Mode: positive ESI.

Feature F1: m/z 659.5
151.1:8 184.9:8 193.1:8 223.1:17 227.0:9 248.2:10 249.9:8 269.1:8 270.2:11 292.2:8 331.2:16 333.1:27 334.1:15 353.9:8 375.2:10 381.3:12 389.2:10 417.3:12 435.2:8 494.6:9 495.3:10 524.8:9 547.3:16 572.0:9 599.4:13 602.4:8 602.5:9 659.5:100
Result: Ion formula probably C36H64N2NaO7+. This spectrum alone may not be enough to confirm it. RT = 614 s

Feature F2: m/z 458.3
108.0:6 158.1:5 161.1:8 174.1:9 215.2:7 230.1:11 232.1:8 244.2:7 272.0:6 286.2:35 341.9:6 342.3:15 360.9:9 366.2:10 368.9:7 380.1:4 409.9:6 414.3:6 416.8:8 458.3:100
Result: Ion formula probably C25H48NO6+. A better scan would help confirm this. RT = 387 s

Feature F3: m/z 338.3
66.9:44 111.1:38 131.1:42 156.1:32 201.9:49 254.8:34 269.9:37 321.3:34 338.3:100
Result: Ion formula probably C22H44NO+. A better scan would help confirm this. RT = 642 s

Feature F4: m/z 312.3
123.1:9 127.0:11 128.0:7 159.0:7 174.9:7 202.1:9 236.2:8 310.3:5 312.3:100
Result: Ion formula probably C20H42NO+. A better scan would help confirm this. RT = 587 s

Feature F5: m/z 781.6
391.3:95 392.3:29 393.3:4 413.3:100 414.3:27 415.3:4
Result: Ion formula probably C48H77O8+. This ion alone may not settle the call. RT = 619 s

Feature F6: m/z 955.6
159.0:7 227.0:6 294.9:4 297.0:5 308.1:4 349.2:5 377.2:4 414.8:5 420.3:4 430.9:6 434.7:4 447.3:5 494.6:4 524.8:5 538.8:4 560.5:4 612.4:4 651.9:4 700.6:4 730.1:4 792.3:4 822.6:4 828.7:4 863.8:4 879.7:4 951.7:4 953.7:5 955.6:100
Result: Ion formula probably C56H84KO10+. This ion alone may not settle the call. RT = 649 s

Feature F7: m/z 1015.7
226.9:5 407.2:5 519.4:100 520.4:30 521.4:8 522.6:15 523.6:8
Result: Ion formula probably C58H104NaO12+. RT = 671 s

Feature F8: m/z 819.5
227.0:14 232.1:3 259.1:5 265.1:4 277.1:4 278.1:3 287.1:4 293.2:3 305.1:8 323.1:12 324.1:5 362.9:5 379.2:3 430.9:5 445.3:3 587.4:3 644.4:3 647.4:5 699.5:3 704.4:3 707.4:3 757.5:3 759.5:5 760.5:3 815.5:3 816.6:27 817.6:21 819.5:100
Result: Likely formula C44H76O12 ([M+Na]+, ion C44H76NaO12+). RT = 698 s

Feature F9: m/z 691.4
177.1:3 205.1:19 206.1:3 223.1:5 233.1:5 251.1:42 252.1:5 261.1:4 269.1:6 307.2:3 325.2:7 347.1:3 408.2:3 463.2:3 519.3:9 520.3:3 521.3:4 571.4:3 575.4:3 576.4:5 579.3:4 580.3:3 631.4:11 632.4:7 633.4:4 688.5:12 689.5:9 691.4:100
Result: Ion formula probably C37H64NaO10+. RT = 651 s

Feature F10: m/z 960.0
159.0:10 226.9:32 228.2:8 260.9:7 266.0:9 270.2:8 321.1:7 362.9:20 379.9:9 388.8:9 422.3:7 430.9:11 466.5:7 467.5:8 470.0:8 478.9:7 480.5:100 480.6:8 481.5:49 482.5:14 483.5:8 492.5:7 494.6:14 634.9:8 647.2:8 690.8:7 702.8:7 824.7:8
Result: Ion formula probably C64H131N2O2+. This ion alone may not settle the call. RT = 749 s

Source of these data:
MS platform: maXis
This injection: method: LC-ESI-qToF MS/MS, maXis; run type: blank
Project: Cyanobacteria
